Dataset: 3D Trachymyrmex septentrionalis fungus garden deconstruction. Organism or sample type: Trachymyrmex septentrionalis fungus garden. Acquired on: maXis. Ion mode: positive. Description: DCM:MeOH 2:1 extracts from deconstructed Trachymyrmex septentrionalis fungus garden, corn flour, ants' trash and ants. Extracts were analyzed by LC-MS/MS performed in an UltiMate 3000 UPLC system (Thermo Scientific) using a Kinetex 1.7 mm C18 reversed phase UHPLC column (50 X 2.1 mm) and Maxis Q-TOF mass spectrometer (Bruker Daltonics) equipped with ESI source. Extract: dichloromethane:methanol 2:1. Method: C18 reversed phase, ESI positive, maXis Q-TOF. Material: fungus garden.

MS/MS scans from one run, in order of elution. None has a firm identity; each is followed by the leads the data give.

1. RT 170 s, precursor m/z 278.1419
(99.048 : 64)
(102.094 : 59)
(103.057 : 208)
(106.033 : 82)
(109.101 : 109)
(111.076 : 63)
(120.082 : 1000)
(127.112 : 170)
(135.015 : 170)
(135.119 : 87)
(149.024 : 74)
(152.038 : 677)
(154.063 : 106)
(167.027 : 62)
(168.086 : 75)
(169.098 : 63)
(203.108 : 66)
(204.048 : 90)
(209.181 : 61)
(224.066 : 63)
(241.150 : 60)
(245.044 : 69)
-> Ion C12H24NO4S+, likely [M+H]+ of C12H23NO4S; structure open. Class: Carboxylic acids and derivatives. This scan alone may not settle the call.
Assigned peaks: 152.038 = C4H10NO3S+; 135.015 = C7H5NS+•; 127.112 = C8H15O+; 120.082 = C8H10N+; 109.101 = C8H13+; 106.033 = C3H8NOS+; 103.057 = C5H11S+
Ranked candidates for C12H23NO4S [M+H]+: CCCCCCCC(=O)S(=O)CCC(N)C(=O)O (in silico): 0.14; something else: 0.86

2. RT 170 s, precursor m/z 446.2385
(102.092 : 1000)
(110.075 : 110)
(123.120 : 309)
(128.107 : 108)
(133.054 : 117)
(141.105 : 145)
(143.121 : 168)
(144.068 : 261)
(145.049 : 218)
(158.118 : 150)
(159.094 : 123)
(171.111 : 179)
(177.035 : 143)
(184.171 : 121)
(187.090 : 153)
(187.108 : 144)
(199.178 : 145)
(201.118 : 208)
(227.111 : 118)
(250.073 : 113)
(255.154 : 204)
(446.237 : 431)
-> Formula: undetermined. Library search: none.

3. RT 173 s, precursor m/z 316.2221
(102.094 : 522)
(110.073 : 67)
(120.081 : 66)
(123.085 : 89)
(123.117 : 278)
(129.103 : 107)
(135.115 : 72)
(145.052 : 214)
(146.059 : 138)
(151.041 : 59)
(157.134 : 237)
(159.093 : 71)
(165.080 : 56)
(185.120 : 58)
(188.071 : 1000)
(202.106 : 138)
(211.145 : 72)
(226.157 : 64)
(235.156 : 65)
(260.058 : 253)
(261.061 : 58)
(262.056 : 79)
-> Fragments with one fitting formula: 129.103 C6H13N2O+, 123.117 C9H15+. Formula: undetermined. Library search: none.

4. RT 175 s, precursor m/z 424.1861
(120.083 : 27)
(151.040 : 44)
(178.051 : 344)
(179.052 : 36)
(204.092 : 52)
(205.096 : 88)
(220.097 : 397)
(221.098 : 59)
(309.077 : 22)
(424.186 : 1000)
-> Ion C23H26N3O5+, likely [M+H]+ of C23H25N3O5; structure open.
Assigned peaks: 424.186 = C23H26N3O5+ precursor; 309.077 = C18H13O5+; 220.097 = C12H14NO3+; 178.051 = C9H8NO3+; 151.040 = C8H7O3+

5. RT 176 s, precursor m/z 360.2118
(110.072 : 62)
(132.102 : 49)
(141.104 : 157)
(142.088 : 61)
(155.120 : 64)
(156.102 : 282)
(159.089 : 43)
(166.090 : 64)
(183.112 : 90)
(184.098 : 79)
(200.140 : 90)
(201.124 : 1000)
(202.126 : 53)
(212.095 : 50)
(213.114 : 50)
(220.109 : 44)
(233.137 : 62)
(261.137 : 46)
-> Ion C16H30N3O6+, likely [M+H]+ of C16H29N3O6; structure open.
Assigned peaks: 213.114 = C11H17O4+; 201.124 = C9H17N2O3+; 200.140 = C9H18N3O2+; 184.098 = C9H14NO3+; 156.102 = C8H14NO2+; 142.088 = C7H12NO2+; 132.102 = C6H14NO2+; 110.072 = C5H8N3+

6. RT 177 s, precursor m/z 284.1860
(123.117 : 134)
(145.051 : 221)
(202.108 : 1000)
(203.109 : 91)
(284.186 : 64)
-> Tentative composition C15H26NO4+. This scan alone may not settle the call.
Assigned peaks: 284.186 = C15H26NO4+ precursor; 202.108 = C9H16NO4+ (loss of C6H10); 123.117 = C9H15+

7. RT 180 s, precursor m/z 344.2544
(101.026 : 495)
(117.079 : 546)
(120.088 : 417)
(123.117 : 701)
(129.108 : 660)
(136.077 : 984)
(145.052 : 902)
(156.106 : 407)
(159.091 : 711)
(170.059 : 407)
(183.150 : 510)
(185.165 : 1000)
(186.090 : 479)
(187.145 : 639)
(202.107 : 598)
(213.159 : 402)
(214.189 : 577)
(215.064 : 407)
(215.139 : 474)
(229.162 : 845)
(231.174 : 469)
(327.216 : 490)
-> Tentative composition C17H34N3O4+. This scan alone may not settle the call.

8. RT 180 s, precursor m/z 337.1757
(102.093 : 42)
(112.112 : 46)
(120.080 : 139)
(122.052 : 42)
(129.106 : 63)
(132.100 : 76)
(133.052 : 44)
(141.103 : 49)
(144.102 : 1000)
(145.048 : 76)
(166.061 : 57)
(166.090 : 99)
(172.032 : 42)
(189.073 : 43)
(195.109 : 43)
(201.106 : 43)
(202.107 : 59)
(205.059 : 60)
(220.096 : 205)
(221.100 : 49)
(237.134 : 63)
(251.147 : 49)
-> Tentative composition C17H25N2O5+.
Assigned peaks: 220.096 = C12H14NO3+; 144.102 = C7H14NO2+; 141.103 = C7H13N2O+; 120.080 = C8H10N+; 112.112 = C7H14N+
